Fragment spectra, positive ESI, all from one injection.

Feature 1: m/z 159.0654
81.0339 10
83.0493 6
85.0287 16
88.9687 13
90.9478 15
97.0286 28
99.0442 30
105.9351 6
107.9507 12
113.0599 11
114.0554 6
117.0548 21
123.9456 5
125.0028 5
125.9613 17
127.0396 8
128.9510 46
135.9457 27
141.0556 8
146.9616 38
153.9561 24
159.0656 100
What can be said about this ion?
Fragments with one fitting formula: 127.0396 C6H7O3+, 117.0548 C5H9O3+, 114.0554 C5H8NO2+, 113.0599 C6H9O2+, 99.0442 C5H7O2+, 97.0286 C5H5O2+, 85.0287 C4H5O2+, 83.0493 C5H7O+, 81.0339 C5H5O+. Retention 83 s.

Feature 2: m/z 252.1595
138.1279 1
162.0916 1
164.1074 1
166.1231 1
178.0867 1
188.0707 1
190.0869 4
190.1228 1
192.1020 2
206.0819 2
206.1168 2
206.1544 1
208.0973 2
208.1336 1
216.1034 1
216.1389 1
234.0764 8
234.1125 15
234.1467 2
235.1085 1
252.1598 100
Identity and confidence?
Fragments with one fitting formula: 166.1231 C10H16NO+, 164.1074 C10H14NO+, 138.1279 C9H16N+. Retention 86 s.

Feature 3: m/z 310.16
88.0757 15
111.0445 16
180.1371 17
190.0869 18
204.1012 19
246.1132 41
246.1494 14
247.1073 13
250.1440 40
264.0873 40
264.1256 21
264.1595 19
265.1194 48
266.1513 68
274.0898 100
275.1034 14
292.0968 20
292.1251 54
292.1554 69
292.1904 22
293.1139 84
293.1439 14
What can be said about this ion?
Fragments with one fitting formula: 111.0445 C6H7O2+, 88.0757 C4H10NO+. Retention 80 s.

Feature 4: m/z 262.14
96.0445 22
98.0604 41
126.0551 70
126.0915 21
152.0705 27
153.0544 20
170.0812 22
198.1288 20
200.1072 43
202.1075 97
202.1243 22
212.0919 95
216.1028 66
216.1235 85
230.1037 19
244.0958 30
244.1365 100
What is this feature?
Fragments with one fitting formula: 170.0812 C8H12NO3+, 153.0544 C8H9O3+, 152.0705 C8H10NO2+, 126.0915 C7H12NO+, 126.0551 C6H8NO2+, 98.0604 C5H8NO+, 96.0445 C5H6NO+. Retention 86 s.

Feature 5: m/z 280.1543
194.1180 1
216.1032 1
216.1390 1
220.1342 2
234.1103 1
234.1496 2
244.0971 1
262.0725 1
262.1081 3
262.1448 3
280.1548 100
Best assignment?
Not annotated. Retention 78 s.

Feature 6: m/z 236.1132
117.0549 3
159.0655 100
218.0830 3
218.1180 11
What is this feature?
Fragments with one fitting formula: 159.0655 C7H11O4+. Retention 83 s.

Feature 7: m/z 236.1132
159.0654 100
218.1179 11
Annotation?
Fragments with one fitting formula: 159.0654 C7H11O4+. Retention 77 s.

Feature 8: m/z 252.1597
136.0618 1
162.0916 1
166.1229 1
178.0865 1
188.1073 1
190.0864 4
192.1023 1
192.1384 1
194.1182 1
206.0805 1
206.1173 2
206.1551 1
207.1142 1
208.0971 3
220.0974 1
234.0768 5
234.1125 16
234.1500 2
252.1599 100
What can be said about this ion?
Fragments with one fitting formula: 166.1229 C10H16NO+. Retention 80 s.

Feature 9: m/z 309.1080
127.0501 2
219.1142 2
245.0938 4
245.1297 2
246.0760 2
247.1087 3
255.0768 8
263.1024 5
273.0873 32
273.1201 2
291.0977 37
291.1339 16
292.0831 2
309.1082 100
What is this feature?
Unassigned. Retention 84 s.

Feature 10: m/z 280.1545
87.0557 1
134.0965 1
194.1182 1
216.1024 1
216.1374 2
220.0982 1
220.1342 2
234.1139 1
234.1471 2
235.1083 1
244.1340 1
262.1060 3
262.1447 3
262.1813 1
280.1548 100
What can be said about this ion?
Fragments with one fitting formula: 134.0965 C9H12N+, 87.0557 C3H7N2O+. Retention 84 s.

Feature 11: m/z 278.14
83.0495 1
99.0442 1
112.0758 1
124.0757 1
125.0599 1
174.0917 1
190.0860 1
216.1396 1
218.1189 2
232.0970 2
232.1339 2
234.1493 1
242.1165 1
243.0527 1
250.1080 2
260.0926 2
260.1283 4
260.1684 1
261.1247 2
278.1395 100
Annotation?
Fragments with one fitting formula: 125.0599 C7H9O2+, 124.0757 C7H10NO+, 112.0758 C6H10NO+, 99.0442 C5H7O2+, 83.0495 C5H7O+. Retention 85 s.

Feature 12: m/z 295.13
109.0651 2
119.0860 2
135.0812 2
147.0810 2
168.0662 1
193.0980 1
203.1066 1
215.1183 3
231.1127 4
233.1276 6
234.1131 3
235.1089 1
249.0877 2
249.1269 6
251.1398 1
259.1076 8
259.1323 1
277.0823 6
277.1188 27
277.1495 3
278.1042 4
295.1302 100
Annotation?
Fragments with one fitting formula: 119.0860 C9H11+, 109.0651 C7H9O+. Retention 79 s.

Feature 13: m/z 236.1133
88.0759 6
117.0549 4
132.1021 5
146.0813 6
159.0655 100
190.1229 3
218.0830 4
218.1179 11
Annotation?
Fragments with one fitting formula: 159.0655 C7H11O4+, 146.0813 C6H12NO3+, 88.0759 C4H10NO+. Retention 88 s.

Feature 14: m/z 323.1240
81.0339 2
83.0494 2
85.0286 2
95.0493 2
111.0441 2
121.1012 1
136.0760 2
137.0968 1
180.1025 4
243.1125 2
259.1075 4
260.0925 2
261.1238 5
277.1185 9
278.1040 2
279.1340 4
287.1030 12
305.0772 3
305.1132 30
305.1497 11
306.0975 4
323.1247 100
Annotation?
Fragments with one fitting formula: 136.0760 C8H10NO+, 111.0441 C6H7O2+, 95.0493 C6H7O+, 85.0286 C4H5O2+, 83.0494 C5H7O+, 81.0339 C5H5O+. Retention 81 s.

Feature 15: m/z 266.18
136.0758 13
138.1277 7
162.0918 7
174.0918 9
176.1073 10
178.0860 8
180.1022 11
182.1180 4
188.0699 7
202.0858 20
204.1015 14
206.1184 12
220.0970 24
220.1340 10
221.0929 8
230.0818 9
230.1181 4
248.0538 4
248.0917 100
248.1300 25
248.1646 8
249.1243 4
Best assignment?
Unassigned. Retention 89 s.

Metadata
Source given for the study: environmental samples
Mass spectrometer: Q Exactive
Sample: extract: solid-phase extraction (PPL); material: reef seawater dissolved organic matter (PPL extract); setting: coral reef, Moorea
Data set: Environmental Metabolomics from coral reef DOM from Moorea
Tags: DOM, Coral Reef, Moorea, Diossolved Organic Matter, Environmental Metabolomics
